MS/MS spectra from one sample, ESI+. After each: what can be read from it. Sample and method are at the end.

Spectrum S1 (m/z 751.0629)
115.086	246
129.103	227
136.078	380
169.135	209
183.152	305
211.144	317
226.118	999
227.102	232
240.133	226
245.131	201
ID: Small ions: 129.103 C6H13N2O+, 115.086 C5H11N2O+. Formula: undetermined. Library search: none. RT = 279 s

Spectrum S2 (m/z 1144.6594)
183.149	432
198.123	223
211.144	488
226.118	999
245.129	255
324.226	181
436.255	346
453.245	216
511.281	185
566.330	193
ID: Formula: undetermined. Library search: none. RT = 297 s

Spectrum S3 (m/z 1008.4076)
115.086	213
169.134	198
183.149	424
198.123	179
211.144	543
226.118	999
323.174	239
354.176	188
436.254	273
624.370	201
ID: Small ions: 169.134 C9H17N2O+, 115.086 C5H11N2O+. Formula: undetermined. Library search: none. RT = 298 s

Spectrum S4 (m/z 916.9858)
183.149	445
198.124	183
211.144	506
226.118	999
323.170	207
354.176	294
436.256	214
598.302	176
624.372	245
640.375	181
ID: Formula: undetermined. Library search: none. RT = 299 s

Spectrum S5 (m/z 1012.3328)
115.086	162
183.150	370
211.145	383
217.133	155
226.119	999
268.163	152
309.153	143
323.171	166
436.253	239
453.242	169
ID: Small ions: 115.086 C5H11N2O+. Formula: undetermined. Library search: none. RT = 302 s

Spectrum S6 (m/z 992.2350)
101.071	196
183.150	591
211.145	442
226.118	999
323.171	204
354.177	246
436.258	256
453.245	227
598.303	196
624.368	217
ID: Small ions: 101.071 C4H9N2O+. Formula: undetermined. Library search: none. RT = 307 s

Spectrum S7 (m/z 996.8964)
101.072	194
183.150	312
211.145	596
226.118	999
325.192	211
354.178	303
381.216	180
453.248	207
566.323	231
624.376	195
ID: Ion formula probably C64H118NO6+. Much of the strong signal is not assigned to this ion. RT = 317 s

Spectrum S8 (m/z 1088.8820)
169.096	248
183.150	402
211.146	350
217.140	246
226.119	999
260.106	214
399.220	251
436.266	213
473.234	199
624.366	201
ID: Formula: undetermined. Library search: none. RT = 319 s

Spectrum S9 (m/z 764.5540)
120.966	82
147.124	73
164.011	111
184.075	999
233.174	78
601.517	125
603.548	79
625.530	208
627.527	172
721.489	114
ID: Tentatively the lipid PC O-36:6 (C44H78NO7P, [M+H]+). This scan alone may not settle the call. Confidence 0.67. RT = 579 s.
Peaks: m/z 164.011 C4H7NO4P+ | m/z 184.075 C12H10NO+ | m/z 233.174 C12H25O4+ | m/z 601.517 C39H69O4+ | m/z 625.530 C38H74O4P+

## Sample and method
Species: Homo sapiens
Mass spectrometer: maXis
Run details: clinical group: healthy; material: breast milk; extract: methanol-water (4:1); method: positive ESI, C18 RP-UPLC, maXis Impact, 5 uL injection
